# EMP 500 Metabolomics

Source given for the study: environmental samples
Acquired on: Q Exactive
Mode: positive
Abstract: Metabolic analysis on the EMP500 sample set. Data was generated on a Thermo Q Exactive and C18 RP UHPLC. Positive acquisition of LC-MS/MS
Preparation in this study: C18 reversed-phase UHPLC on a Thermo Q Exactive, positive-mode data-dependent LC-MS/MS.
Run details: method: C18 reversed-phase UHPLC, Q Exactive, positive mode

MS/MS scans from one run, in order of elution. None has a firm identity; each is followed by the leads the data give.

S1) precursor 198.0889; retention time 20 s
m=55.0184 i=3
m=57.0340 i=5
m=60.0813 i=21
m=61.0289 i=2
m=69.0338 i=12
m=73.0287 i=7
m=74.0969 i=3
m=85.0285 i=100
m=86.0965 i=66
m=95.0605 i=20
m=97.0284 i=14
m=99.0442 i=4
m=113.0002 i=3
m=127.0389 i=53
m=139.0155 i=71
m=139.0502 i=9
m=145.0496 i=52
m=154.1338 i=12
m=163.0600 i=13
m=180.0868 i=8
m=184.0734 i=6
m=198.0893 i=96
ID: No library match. Tentative formulas, best first: C6H17NO4P+ (71% of fragment height). Losses from the precursor: C3H9N to 139.0155. Small ions: 95.0605 C5H7N2+, 86.0965 C5H12N+, 85.0285 C4H5O2+, 73.0287 C3H5O2+, 60.0813 C3H10N+, 57.0340 C3H5O+. Often a marker: 85.0285 (the acylcarnitine marker); isomers are possible.

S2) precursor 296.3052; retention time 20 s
m=58.0656 i=44 = C3H8N+
m=87.0441 i=6
m=89.0596 i=2
m=103.0389 i=2
m=116.0708 i=2
m=134.0811 i=2
m=136.0617 i=17
m=136.0757 i=12
m=140.1434 i=75 = C9H18N+
m=141.1467 i=2
m=162.0758 i=2
m=172.0598 i=2
m=182.0813 i=2
m=183.1857 i=8 = C11H23N2+
m=232.0815 i=12
m=233.0852 i=13
m=246.0969 i=4
m=250.1184 i=2
m=264.1082 i=2
m=278.1250 i=3
m=279.0369 i=2
m=296.3054 i=100 = C18H38N3+ (precursor)
ID: Best ion formula, uncertain: C18H38N3+.

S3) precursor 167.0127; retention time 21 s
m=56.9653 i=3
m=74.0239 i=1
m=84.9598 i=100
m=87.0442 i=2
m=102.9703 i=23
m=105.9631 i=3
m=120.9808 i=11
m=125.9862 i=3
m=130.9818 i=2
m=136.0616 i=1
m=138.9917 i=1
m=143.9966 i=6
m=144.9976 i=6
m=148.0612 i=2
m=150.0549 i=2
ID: Reads as inorganic or metal-containing ion.

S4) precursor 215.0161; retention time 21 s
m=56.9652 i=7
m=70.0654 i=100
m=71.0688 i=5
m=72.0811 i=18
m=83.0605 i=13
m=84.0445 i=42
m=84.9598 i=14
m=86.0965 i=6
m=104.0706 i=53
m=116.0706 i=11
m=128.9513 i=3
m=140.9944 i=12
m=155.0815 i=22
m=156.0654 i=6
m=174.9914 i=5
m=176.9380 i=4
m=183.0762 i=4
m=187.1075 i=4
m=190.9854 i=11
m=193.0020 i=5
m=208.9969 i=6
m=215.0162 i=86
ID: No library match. No formula scored well.

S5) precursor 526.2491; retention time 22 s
m=69.0338 i=3
m=71.0495 i=1
m=72.0448 i=3
m=82.0652 i=1
m=84.0807 i=2
m=85.0285 i=7 = C4H5O2+
m=87.0443 i=2
m=97.0285 i=5 = C5H5O2+
m=99.0441 i=4 = C5H7O2+
m=100.0757 i=22 = C5H10NO+
m=110.0964 i=3
m=114.0914 i=2
m=127.0388 i=4
m=130.0862 i=3
m=145.0495 i=3
m=152.1070 i=2
m=160.0972 i=2
m=170.1175 i=11 = C9H16NO2+
m=188.1281 i=100 = C9H18NO3+
m=189.1317 i=5
m=350.1819 i=1
m=526.2494 i=85 = C22H40NO13+ (precursor)
ID: Best ion formula, uncertain: C22H40NO13+.

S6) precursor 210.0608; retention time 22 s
m=56.9651 i=2
m=72.0810 i=3
m=80.9478 i=2
m=84.9599 i=4
m=87.0442 i=40 = C4H7O2+
m=89.0602 i=2
m=124.0395 i=10
m=129.0182 i=100 = C5H5O4+ (loss of CH7NO3)
m=139.0025 i=18
m=144.0660 i=2
m=147.0290 i=49 = C5H7O5+ (loss of CH5NO2)
m=150.0557 i=6
m=150.0665 i=7
m=157.0132 i=45 = C6H5O5+ (loss of 2 H2O + NH3)
m=163.9769 i=4
m=168.0775 i=11
m=172.9529 i=2
m=175.0236 i=12 = C6H7O6+ (loss of H2O + NH3)
m=175.0968 i=18
m=186.9655 i=3
m=192.0661 i=2
m=193.0343 i=3
ID: Likely Citric acid, O=C(O)CC(O)(CC(=O)O)C(=O)O (C6H8O7, [M+NH4]+). Likely class: Carboxylic acids and derivatives.
Structure candidates for C6H8O7 [M+NH4]+, most likely first: Citric acid, O=C(O)CC(O)(CC(=O)O)C(=O)O, p=88% | none of these, p=12%

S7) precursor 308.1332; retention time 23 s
m=56.0500 i=2
m=84.0446 i=7 = C4H6NO+
m=86.0600 i=4 = C4H8NO+
m=97.0284 i=2
m=116.0705 i=19 = C5H10NO2+
m=120.0652 i=6 = C4H10NO3+
m=134.0813 i=4 = C5H12NO3+
m=144.0656 i=40 = C6H10NO3+
m=158.0814 i=16 = C7H12NO3+
m=170.0807 i=2
m=188.0913 i=4
m=198.0759 i=6 = C9H12NO4+
m=199.0845 i=7
m=216.0869 i=2
m=227.1028 i=7
m=240.0869 i=2
m=258.0970 i=9 = C11H16NO6+ (loss of CH6O2)
m=275.0731 i=2
m=276.1074 i=100 = C11H18NO7+ (loss of CH4O)
m=277.1110 i=5
m=290.0866 i=3
m=308.1330 i=85 = C12H22NO8+ (precursor)
ID: Ion C12H22NO8+, likely [M+H]+ of C12H21NO8; structure open.
Structure candidates for C12H21NO8 [M+H]+, most likely first: COC1OC(CO)C(OC)C(O)C1NC(=O)CCC(=O)O, p=22% | CCC(=O)NC1C(O)OC(CO)C(O)C1OC(C)C(=O)O, p=10% | COC1OC(CO)C(O)C(OC(C)C(=O)O)C1NC(C)=O, p=4% | none of these, p=64%

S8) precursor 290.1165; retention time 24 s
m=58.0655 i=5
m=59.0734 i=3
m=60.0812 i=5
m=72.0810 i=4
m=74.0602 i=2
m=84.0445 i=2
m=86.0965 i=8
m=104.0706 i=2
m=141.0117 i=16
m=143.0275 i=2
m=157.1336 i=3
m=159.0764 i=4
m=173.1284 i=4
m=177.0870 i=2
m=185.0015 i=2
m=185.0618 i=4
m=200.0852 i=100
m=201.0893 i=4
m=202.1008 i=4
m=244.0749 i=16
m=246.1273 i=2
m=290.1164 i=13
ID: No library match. Tentative formulas, best first: C11H20N3O4S+ (97% of fragment height). Losses from the precursor: C2H6O to 244.0749. Small ions: 86.0965 C5H12N+, 60.0812 C3H10N+, 58.0655 C3H8N+.

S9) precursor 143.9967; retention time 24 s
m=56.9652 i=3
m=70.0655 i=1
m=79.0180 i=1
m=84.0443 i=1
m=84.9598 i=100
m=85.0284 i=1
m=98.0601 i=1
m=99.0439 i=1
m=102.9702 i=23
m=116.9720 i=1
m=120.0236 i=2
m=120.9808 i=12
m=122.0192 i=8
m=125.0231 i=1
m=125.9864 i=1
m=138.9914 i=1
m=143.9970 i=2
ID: Reads as inorganic or metal-containing ion.

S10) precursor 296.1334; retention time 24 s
m=58.0656 i=46
m=74.0967 i=13
m=84.0803 i=8
m=84.9600 i=9
m=86.0965 i=17
m=87.0444 i=31 = C4H7O2+
m=90.9637 i=12
m=96.9572 i=53
m=114.0554 i=12
m=117.0029 i=9
m=122.0713 i=14
m=136.0755 i=34
m=140.1433 i=100
m=182.0487 i=14
m=182.0814 i=9 = C9H12NO3+
m=196.9735 i=16
m=200.9664 i=9
m=214.9836 i=16
m=232.0817 i=50 = C9H14NO6+ (loss of C2H8O2)
m=232.9279 i=59
m=233.0859 i=11
m=250.9383 i=32
ID: Ion formula C11H22NO8+; adduct and structure open. A better scan would help confirm this.

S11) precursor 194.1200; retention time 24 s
m=56.9652 i=1
m=58.0656 i=17 = C3H8N+
m=73.0288 i=1
m=84.0809 i=1
m=87.0440 i=3 = C4H7O2+
m=89.0598 i=18
m=107.0493 i=3 = C7H7O+ (loss of C4H9NO)
m=107.0702 i=1
m=109.9586 i=1
m=123.0918 i=1
m=125.1077 i=1
m=133.0860 i=3
m=135.0440 i=52 = C8H7O2+ (loss of C3H9N)
m=136.0476 i=1
m=141.9703 i=2
m=142.9782 i=1
m=149.0596 i=1
m=152.0703 i=4 = C8H10NO2+ (loss of C3H6)
m=170.9734 i=4
m=170.9966 i=1
m=176.0933 i=1
m=194.1176 i=100 = C11H16NO2+ (precursor)
ID: Ion C11H16NO2+, likely [M+H]+ of C11H15NO2; structure open.
Structure candidates for C11H15NO2 [M+H]+, most likely first: Butyl 4-aminobenzoate, CCCCOC(=O)c1ccc(N)cc1, p=20% | pentyl pyridine-4-carboxylate, CCCCCOC(=O)c1ccncc1, p=4% | none of these, p=76%

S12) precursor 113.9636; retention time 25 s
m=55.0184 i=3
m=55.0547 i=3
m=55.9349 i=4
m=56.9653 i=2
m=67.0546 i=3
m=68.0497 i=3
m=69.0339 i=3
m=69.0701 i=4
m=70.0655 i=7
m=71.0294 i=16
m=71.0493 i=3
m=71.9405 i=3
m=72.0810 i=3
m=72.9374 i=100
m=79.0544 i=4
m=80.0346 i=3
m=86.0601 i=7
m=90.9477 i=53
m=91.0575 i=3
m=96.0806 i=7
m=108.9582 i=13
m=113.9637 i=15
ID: Probably not a sample metabolite as such: iron adduct ion, FeC2H4NO+.

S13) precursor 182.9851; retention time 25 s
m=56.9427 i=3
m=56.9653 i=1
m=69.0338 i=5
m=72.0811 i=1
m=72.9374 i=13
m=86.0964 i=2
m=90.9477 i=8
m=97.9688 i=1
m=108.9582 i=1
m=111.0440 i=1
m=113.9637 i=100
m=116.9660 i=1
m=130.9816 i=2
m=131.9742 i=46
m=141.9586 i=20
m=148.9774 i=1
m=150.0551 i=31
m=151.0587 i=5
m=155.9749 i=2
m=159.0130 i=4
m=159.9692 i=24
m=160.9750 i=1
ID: Reads as inorganic or metal-containing ion.

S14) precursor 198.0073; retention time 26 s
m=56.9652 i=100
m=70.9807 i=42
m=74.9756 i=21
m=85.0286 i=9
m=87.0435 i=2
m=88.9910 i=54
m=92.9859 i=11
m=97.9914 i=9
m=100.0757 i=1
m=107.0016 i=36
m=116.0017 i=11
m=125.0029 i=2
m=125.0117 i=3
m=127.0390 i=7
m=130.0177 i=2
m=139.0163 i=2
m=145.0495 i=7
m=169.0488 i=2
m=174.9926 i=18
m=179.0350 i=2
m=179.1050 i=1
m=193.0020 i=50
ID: Probably not a sample metabolite as such: calcium adduct ion, CaC6H8NO4+.

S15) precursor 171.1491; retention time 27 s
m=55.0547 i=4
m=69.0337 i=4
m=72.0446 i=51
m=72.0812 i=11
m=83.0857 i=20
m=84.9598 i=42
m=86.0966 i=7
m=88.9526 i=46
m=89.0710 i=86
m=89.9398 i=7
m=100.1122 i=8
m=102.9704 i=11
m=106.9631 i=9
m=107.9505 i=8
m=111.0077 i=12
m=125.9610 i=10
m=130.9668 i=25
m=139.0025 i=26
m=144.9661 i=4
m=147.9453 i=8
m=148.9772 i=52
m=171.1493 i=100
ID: Ion formula C9H19N2O+; adduct and structure open.

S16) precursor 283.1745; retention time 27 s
m=56.0499 i=2
m=62.9822 i=2
m=70.0656 i=3
m=73.0286 i=10 = C3H5O2+
m=74.0603 i=14
m=80.9481 i=6
m=87.0444 i=7 = C4H7O2+
m=89.0598 i=100 = C4H9O2+
m=107.0707 i=1
m=120.0810 i=3
m=121.0845 i=6
m=133.0860 i=45 = C6H13O3+
m=136.0616 i=2
m=136.0758 i=6
m=141.1022 i=2
m=165.0549 i=3
m=177.1118 i=10 = C8H17O4+
m=181.0786 i=2
m=182.0812 i=6
m=182.9108 i=3
m=239.1494 i=14 = C10H23O6+ (loss of C2H4O)
m=283.1754 i=5 = C12H27O7+ (precursor)
ID: [M+H]+ of C12H26O7; best candidate, uncertain: Hexaethylene glycol, OCCOCCOCCOCCOCCOCCO. Likely class: Organooxygen compounds.
Structure candidates for C12H26O7 [M+H]+, most likely first: Hexaethylene glycol, OCCOCCOCCOCCOCCOCCO, p=58% | none of these, p=42%

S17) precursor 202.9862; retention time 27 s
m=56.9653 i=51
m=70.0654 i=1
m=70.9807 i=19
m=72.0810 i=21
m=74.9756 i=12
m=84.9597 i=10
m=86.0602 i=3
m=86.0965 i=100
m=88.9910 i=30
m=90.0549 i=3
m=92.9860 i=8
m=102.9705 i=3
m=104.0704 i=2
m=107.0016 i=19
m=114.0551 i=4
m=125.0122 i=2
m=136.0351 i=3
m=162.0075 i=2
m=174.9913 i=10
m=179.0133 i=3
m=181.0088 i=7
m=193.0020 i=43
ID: Probably not a sample metabolite as such: calcium adduct ion, CaC5H7O6+.

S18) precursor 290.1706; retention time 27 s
m=60.0815 i=6 = C3H10N+
m=72.0811 i=31 = C4H10N+
m=74.0603 i=22 = C3H8NO+
m=86.0965 i=89 = C5H12N+
m=100.0757 i=14 = C5H10NO+
m=102.0550 i=8 = C4H8NO2+
m=116.0710 i=6 = C5H10NO2+
m=120.0657 i=16 = C4H10NO3+
m=141.0118 i=12
m=143.1179 i=23 = C7H15N2O+
m=145.0971 i=20 = C6H13N2O2+
m=159.0765 i=33 = C6H11N2O3+
m=171.1131 i=14 = C8H15N2O2+
m=173.0921 i=22 = C7H13N2O3+
m=173.1284 i=24 = C8H17N2O2+
m=187.1441 i=12 = C9H19N2O2+
m=191.1036 i=7 = C7H15N2O4+ (loss of C5H9NO)
m=200.0851 i=100
m=201.0889 i=7
m=201.1226 i=9 = C9H17N2O3+ (loss of C3H7NO2)
m=244.0747 i=17
m=272.1604 i=12 = C12H22N3O4+ (loss of H2O)
ID: Ion C12H24N3O5+, likely [M+H]+ of C12H23N3O5; structure open.

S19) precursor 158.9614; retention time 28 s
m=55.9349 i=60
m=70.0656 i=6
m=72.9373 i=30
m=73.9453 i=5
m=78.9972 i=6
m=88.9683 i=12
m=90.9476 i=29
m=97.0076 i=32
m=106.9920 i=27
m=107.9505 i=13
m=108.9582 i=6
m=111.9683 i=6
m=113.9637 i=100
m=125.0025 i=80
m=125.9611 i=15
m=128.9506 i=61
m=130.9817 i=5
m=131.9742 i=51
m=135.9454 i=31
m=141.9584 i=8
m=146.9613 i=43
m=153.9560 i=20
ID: Reads as inorganic or metal-containing ion.

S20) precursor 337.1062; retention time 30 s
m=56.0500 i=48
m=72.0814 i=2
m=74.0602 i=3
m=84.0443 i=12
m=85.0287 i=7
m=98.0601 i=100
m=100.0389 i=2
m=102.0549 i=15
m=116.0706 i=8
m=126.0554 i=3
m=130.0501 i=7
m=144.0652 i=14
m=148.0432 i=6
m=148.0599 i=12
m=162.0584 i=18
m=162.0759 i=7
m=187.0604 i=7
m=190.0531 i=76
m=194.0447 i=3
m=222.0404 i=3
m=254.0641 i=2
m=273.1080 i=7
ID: Best ion formula, uncertain: C18H18NaO5+. This ion alone may not settle the call. Some main peaks are unassigned, so the spectrum may be mixed.

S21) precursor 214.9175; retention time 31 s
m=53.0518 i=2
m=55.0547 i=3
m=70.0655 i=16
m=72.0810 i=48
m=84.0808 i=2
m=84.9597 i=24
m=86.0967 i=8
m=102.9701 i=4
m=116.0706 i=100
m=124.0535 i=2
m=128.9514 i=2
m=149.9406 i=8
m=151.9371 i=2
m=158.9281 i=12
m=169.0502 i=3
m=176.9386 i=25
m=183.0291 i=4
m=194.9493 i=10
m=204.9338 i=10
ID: Reads as inorganic or metal-containing ion. A better scan would help confirm this.

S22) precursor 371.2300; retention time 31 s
m=70.0655 i=6
m=73.0286 i=18 = C3H5O2+
m=80.9479 i=3
m=86.0964 i=3
m=87.0440 i=10 = C4H7O2+
m=89.0598 i=100 = C4H9O2+
m=91.0575 i=4
m=133.0860 i=48 = C6H13O3+
m=147.9426 i=3
m=173.0920 i=3
m=177.1121 i=12 = C8H17O4+
m=203.9706 i=2
m=268.0504 i=3
m=285.0100 i=4
m=327.2021 i=4 = C14H31O8+ (loss of C2H4O)
m=371.2314 i=3 = C16H35O9+ (precursor)
ID: Likely Octaethylene glycol, OCCOCCOCCOCCOCCOCCOCCOCCO or a close isomer (C16H34O9, [M+H]+).
Structure candidates for C16H34O9 [M+H]+, most likely first: Octaethylene glycol, OCCOCCOCCOCCOCCOCCOCCOCCO, p=45% | none of these, p=55%
